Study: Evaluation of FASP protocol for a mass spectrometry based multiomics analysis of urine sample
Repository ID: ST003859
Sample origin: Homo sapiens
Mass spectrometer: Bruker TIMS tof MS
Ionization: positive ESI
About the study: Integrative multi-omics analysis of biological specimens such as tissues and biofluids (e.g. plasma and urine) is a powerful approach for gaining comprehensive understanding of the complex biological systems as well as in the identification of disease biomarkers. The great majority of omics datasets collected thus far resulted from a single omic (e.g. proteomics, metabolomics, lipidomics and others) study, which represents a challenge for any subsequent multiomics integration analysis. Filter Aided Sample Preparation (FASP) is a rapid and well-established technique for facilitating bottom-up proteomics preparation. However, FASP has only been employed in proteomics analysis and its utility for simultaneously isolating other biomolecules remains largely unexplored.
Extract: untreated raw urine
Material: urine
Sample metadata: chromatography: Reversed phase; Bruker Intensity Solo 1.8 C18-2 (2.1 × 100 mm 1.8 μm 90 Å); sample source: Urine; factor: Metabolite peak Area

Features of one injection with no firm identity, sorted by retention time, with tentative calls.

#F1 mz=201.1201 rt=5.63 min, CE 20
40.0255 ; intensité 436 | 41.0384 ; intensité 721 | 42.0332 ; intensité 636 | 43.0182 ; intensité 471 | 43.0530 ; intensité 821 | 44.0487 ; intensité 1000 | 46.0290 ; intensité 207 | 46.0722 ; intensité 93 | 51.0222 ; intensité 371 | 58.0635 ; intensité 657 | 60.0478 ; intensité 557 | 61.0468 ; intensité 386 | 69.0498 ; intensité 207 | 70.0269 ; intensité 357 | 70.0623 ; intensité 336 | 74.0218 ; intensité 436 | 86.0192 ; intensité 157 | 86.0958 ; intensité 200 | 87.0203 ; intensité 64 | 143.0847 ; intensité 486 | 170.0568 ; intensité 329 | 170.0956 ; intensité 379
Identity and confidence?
Ion formula probably C9H17N2O3+. This scan alone may not settle the call.
Annotated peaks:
  86.0958 C5H12N+
  74.0218 C2H4NO2+
  70.0269 C3H4NO+
  58.0635 C3H8N+
  51.0222 C4H3+
  46.0290 CH4NO+
  44.0487 C2H6N+
  43.0530 C3H7+
  43.0182 C2H3O+
  42.0332 C2H4N+
  41.0384 C3H5+

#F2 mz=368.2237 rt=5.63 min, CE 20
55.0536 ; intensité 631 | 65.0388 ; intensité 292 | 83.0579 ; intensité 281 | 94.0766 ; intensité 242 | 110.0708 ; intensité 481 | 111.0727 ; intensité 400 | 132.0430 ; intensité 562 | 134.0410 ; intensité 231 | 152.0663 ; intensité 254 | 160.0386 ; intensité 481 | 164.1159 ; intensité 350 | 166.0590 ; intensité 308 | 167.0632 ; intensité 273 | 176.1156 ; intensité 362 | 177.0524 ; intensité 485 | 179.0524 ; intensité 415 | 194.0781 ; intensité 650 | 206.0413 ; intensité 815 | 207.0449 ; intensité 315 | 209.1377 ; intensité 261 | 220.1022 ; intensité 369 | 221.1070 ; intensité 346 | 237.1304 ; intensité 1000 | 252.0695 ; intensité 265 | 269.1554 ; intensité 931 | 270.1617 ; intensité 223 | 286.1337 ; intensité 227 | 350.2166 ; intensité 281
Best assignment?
Precursor loses H2O to 350.2166. Fragments with one fitting formula: 65.0388 C5H5+, 55.0536 C4H7+.

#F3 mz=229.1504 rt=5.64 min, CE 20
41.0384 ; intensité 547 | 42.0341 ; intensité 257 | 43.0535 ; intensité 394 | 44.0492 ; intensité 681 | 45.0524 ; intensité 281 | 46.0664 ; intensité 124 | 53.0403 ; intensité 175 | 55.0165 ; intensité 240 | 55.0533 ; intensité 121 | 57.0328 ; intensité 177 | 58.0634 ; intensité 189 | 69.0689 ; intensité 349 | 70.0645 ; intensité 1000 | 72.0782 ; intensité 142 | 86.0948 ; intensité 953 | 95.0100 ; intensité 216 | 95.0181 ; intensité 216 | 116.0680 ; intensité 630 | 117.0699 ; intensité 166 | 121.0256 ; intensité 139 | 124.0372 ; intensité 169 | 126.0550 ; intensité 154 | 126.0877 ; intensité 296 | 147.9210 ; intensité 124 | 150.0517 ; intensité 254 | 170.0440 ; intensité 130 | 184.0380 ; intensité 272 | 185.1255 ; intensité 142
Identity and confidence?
Ion C11H21N2O3+, likely [M+H]+ of C11H20N2O3; structure open. This scan alone may not settle the call.
Ranked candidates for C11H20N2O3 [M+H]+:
  Leucylproline, CC(C)CC(N)C(=O)N1CCCC1C(=O)O: 13%
  not listed: 87%
Annotated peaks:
  185.1255 C9H17N2O2+
  126.0550 C6H8NO2+
  124.0372 C6H6NO2+
  86.0948 C5H12N+
  70.0645 C4H8N+
  69.0689 C5H9+
  58.0634 C3H8N+
  57.0328 C3H5O+
  55.0533 C4H7+
  55.0165 C3H3O+
  46.0664 C2H8N+
  44.0492 C2H6N+
  43.0535 C3H7+
  42.0341 C2H4N+
  41.0384 C3H5+

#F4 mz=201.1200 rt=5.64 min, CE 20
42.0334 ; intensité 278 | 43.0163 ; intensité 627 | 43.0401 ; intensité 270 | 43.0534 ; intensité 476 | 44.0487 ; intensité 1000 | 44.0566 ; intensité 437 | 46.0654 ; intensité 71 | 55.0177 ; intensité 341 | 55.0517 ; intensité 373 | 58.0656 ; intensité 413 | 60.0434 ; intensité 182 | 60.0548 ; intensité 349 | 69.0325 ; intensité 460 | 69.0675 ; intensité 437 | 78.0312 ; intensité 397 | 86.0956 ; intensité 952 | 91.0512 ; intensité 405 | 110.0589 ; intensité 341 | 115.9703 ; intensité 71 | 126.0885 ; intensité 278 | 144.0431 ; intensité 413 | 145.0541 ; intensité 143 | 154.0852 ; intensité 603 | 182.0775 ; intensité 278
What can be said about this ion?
Ion formula probably C9H17N2O3+. This scan alone may not settle the call.
Annotated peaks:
  154.0852 C8H12NO2+
  110.0589 C6H8NO+
  91.0512 C2H7N2O2+
  86.0956 C5H12N+
  69.0325 C4H5O+
  60.0434 C2H6NO+
  58.0656 C3H8N+
  55.0177 C3H3O+
  46.0654 C2H8N+
  44.0487 C2H6N+
  43.0534 C3H7+
  43.0163 C2H3O+
  42.0334 C2H4N+

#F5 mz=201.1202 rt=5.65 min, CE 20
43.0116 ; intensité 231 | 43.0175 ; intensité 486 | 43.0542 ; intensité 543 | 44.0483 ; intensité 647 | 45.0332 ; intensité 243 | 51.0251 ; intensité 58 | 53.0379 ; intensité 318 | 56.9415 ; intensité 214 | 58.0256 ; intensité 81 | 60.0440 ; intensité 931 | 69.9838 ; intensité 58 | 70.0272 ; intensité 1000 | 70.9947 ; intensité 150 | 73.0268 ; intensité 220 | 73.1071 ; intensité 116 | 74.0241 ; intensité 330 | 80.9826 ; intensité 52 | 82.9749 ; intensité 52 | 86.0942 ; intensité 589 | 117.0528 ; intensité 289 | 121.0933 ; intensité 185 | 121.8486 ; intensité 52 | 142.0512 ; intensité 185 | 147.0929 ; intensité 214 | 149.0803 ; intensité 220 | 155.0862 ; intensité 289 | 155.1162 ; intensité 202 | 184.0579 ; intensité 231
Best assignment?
Ion formula probably C9H17N2O3+. This scan alone may not settle the call.
Annotated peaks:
  155.1162 C8H15N2O+
  117.0528 C5H9O3+
  86.0942 C5H12N+
  74.0241 C2H4NO2+
  73.0268 C3H5O2+
  70.0272 C3H4NO+
  60.0440 C2H6NO+
  53.0379 C4H5+
  45.0332 C2H5O+
  44.0483 C2H6N+
  43.0542 C3H7+
  43.0175 C2H3O+

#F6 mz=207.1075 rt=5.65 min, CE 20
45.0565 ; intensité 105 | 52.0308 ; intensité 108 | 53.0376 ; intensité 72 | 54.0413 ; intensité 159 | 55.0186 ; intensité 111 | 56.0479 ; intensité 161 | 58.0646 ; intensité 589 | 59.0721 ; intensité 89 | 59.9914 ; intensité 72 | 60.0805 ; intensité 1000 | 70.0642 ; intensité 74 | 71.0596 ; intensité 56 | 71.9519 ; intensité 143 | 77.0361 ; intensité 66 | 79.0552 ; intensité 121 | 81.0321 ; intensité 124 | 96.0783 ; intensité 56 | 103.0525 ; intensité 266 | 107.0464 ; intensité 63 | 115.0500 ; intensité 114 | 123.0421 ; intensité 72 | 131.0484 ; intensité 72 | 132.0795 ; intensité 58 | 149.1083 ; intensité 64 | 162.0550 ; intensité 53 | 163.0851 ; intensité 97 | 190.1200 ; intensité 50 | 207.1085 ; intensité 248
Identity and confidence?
Tentatively N-[3-(2-oxopyrrolidin-1-yl)propyl]acetamide, CC(=O)NCCCN1CCCC1=O (C9H16N2O2, [M+Na]+). This ion alone may not settle the call.
Annotated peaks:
  207.1085 precursor
  149.1083 C9H13N2+
  107.0464 C5H8NaO+
  96.0783 C4H11NNa+
  79.0552 C6H7+
  71.0596 C3H7N2+
  70.0642 C4H8N+
  60.0805 C3H10N+
  58.0646 C3H8N+
  56.0479 C3H6N+
  55.0186 C3H3O+

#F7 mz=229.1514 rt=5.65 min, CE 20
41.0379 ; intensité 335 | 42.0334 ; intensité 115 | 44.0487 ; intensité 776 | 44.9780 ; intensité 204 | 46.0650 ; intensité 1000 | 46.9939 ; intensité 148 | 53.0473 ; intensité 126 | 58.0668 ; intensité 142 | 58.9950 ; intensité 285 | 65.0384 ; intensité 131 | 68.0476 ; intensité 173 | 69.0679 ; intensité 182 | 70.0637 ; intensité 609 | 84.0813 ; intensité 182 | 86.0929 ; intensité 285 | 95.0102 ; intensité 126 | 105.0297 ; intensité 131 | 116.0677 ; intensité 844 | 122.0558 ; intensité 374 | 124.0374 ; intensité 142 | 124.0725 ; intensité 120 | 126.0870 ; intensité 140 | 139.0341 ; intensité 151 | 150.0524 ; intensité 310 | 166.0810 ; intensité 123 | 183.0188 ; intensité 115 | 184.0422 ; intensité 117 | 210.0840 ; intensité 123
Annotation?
[M+H]+ of C11H20N2O3; a weak lead is Leucylproline, CC(C)CC(N)C(=O)N1CCCC1C(=O)O or something close to it. Likely class: Carboxylic acids and derivatives. This scan alone may not settle the call.
Ranked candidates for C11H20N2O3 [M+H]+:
  Leucylproline, CC(C)CC(N)C(=O)N1CCCC1C(=O)O: 40%
  not listed: 60%
Annotated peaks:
  124.0374 C6H6NO2+
  105.0297 C2H5N2O3+
  84.0813 C5H10N+
  70.0637 C4H8N+
  69.0679 C5H9+
  68.0476 C4H6N+
  65.0384 C5H5+
  46.0650 C2H8N+
  44.0487 C2H6N+
  42.0334 C2H4N+
  41.0379 C3H5+

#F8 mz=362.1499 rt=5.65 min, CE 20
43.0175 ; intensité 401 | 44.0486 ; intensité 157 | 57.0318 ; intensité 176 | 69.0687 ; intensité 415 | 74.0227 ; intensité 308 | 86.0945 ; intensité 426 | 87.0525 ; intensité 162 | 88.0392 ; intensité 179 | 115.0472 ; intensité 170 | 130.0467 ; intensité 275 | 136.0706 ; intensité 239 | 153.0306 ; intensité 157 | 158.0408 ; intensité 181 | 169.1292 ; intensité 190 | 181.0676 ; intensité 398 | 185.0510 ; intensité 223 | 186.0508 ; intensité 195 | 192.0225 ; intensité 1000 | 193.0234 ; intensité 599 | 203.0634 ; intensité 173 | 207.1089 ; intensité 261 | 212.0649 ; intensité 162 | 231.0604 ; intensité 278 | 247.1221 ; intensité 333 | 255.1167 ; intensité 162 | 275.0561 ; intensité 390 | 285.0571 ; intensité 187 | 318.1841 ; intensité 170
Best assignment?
Ion formula probably C14H24N3O8+. This scan alone may not settle the call.
Ranked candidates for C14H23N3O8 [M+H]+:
  Asp-Asp-Leu, CC(C)CC(NC(=O)C(CC(=O)O)NC(=O)C(N)CC(=O)O)C(=O)O: 11%
  Asp-Asp-Ile, CCC(C)C(NC(=O)C(CC(=O)O)NC(=O)C(N)CC(=O)O)C(=O)O: 11%
  not listed: 78%
Annotated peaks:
  255.1167 C8H19N2O7+
  231.0604 C8H11N2O6+
  212.0649 C8H10N3O4+
  203.0634 C7H11N2O5+
  193.0234 C8H5N2O4+
  192.0225 C4H6N3O6+
  186.0508 C6H8N3O4+
  136.0706 C3H10N3O3+
  88.0392 C3H6NO2+
  86.0945 C5H12N+
  74.0227 C2H4NO2+
  69.0687 C5H9+
  44.0486 C2H6N+
  43.0175 C2H3O+

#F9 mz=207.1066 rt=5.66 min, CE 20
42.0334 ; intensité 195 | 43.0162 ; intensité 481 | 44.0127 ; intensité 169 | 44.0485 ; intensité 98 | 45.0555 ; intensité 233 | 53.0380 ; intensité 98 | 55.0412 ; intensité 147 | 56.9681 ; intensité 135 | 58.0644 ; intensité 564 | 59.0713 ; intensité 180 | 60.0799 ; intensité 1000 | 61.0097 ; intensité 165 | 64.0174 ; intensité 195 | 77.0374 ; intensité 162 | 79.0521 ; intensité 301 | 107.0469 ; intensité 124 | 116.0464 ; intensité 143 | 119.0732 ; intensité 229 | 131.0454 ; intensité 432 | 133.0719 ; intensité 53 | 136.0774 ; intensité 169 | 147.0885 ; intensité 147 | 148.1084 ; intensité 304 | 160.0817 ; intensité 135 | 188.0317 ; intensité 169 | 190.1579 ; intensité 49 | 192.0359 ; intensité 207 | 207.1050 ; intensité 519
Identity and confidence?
Precursor loses C6H10O5 to 45.0555. Fragments with one fitting formula: 44.0485 C2H6N+, 43.0162 C2H3O+, 42.0334 C2H4N+.

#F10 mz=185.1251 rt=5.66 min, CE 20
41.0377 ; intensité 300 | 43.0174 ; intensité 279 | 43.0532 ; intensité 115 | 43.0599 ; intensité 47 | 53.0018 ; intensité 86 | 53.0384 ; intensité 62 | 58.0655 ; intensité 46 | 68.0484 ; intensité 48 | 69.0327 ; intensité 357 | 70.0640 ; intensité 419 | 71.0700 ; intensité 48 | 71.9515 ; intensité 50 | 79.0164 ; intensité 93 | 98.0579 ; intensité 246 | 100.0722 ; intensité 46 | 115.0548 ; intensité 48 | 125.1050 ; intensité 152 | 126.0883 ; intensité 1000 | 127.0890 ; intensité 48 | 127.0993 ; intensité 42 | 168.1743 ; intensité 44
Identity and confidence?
Ion formula C9H17N2O2+; adduct and structure open.
Annotated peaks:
  125.1050 C7H13N2+
  98.0579 C5H8NO+
  79.0164 C5H3O+
  70.0640 C4H8N+
  69.0327 C4H5O+
  68.0484 C4H6N+
  58.0655 C3H8N+
  53.0384 C4H5+
  53.0018 C3HO+
  43.0532 C3H7+
  43.0174 C2H3O+
  41.0377 C3H5+

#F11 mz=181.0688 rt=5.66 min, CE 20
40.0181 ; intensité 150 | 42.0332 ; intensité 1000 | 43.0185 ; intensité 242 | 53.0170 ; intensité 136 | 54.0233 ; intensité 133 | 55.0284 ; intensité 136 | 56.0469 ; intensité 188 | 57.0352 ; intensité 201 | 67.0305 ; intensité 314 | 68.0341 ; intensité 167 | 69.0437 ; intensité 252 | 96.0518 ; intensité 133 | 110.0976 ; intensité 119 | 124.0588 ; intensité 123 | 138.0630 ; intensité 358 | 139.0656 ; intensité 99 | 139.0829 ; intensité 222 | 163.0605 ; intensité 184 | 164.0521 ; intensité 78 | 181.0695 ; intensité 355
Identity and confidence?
Tentatively Theobromine, Cn1cnc2c1c(=O)[nH]c(=O)n2C (C7H8N4O2, [M+H]+). Likely class: Imidazopyrimidines. This scan alone may not settle the call.
Ranked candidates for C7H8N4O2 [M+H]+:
  Theobromine, Cn1cnc2c1c(=O)[nH]c(=O)n2C: 56%
  3,4-dimethyl-2H-pyrazolo[4,3-d]pyrimidine-5,7-dione, Cc1[nH]nc2c(=O)[nH]c(=O)n(C)c12: 7%
  3,9-dimethylpurine-2,6-dione, Cn1cnc2c(=O)[nH]c(=O)n(C)c21: 6%
  3,7-dimethyl-9H-purine-6,8-dione, Cn1cnc(=O)c2c1[nH]c(=O)n2C: 4%
  not listed: 27%
Annotated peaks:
  181.0695 precursor
  163.0605 C7H7N4O+
  69.0437 C3H5N2+
  67.0305 C3H3N2+
  55.0284 C2H3N2+
  43.0185 C2H3O+
  42.0332 C2H4N+
  40.0181 C2H2N+

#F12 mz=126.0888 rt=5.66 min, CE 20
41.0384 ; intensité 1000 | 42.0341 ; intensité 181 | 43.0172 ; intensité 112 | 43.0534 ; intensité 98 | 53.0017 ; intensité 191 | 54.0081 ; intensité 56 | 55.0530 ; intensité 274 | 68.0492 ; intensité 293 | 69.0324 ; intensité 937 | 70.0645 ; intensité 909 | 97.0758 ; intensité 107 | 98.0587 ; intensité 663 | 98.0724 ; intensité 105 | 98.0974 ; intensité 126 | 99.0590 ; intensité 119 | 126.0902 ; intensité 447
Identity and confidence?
Ion C7H12NO+, likely [M+H]+ of C7H11NO; structure open.
Ranked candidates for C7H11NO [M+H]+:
  1-prop-2-enylpyrrolidin-2-one, C=CCN1CCCC1=O: 8%
  2-prop-1-enyl-5,6-dihydro-4H-1,3-oxazine, CC=CC1=NCCCO1: 4%
  not listed: 88%
Annotated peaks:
  126.0902 precursor
  98.0974 C6H12N+
  98.0587 C5H8NO+
  70.0645 C4H8N+
  69.0324 C4H5O+
  68.0492 C4H6N+
  55.0530 C4H7+
  53.0017 C3HO+
  43.0534 C3H7+
  43.0172 C2H3O+
  42.0341 C2H4N+
  41.0384 C3H5+

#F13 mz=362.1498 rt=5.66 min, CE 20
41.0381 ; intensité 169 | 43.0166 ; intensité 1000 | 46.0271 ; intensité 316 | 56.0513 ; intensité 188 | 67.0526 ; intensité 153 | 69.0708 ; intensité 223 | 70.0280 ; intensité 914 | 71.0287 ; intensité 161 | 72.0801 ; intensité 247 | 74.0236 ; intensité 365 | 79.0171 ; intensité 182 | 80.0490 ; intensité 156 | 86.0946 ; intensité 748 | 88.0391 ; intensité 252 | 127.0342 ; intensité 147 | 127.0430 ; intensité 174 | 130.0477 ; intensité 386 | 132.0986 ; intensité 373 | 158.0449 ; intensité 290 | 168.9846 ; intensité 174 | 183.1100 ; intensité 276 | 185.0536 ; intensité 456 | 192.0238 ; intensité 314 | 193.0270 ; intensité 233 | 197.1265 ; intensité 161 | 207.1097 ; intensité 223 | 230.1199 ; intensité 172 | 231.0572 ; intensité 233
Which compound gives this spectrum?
Ion formula probably C14H24N3O8+. This scan alone may not settle the call.
Ranked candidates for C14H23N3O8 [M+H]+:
  Asp-Asp-Leu, CC(C)CC(NC(=O)C(CC(=O)O)NC(=O)C(N)CC(=O)O)C(=O)O: 11%
  Asp-Asp-Ile, CCC(C)C(NC(=O)C(CC(=O)O)NC(=O)C(N)CC(=O)O)C(=O)O: 11%
  not listed: 78%
Annotated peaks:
  231.0572 C8H11N2O6+
  197.1265 C10H17N2O2+
  192.0238 C4H6N3O6+
  185.0536 C7H9N2O4+
  183.1100 C9H15N2O2+
  158.0449 C6H8NO4+
  130.0477 C5H8NO3+
  88.0391 C3H6NO2+
  86.0946 C5H12N+
  80.0490 C5H6N+
  79.0171 C5H3O+
  74.0236 C2H4NO2+
  72.0801 C4H10N+
  70.0280 C3H4NO+
  69.0708 C5H9+
  67.0526 C5H7+
  46.0271 CH4NO+
  43.0166 C2H3O+
  41.0381 C3H5+

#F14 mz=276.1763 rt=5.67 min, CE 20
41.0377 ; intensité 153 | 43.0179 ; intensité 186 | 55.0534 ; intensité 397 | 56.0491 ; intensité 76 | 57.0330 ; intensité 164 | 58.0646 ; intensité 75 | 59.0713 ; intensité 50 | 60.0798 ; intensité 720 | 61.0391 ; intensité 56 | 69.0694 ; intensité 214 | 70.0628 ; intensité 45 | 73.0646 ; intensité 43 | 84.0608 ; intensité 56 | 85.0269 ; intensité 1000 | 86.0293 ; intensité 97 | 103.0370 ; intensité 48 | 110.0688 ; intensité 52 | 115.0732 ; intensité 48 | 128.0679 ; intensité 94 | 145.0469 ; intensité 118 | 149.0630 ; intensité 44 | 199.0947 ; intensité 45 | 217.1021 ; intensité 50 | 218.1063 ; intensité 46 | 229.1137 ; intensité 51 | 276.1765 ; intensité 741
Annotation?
Probably CAR 6:0;O, C13H25NO5, as [M+H]+.
Annotated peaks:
  276.1765 precursor
  199.0947 C10H15O4+
  145.0469 C6H9O4+
  115.0732 C6H11O2+
  103.0370 C4H7O3+
  85.0269 C4H5O2+
  73.0646 C4H9O+
  69.0694 C5H9+
  60.0798 C3H10N+
  58.0646 C3H8N+
  57.0330 C3H5O+
  56.0491 C3H6N+
  55.0534 C4H7+
  43.0179 C2H3O+
  41.0377 C3H5+

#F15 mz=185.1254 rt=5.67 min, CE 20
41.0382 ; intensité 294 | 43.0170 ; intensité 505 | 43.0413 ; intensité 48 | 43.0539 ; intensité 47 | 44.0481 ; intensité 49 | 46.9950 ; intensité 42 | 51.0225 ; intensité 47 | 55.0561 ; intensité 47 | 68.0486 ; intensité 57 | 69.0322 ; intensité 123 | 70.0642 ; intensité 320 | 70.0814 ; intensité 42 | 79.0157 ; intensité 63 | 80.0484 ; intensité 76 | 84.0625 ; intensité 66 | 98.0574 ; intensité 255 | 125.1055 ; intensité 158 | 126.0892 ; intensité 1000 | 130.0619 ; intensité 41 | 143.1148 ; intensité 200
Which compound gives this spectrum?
Tentatively N-[3-(2-oxopyrrolidin-1-yl)propyl]acetamide, CC(=O)NCCCN1CCCC1=O (C9H16N2O2, [M+H]+). Likely class: Pyrrolidines.
Ranked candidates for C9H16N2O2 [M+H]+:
  N-[3-(2-oxopyrrolidin-1-yl)propyl]acetamide, CC(=O)NCCCN1CCCC1=O: 62%
  1-[3-(ethenoxyamino)propyl]pyrrolidin-2-one, C=CONCCCN1CCCC1=O: 3%
  not listed: 35%
Annotated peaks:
  126.0892 C7H12NO+
  125.1055 C7H13N2+
  80.0484 C5H6N+
  79.0157 C5H3O+
  70.0642 C4H8N+
  69.0322 C4H5O+
  68.0486 C4H6N+
  51.0225 C4H3+
  44.0481 C2H6N+
  43.0539 C3H7+
  43.0170 C2H3O+
  41.0382 C3H5+
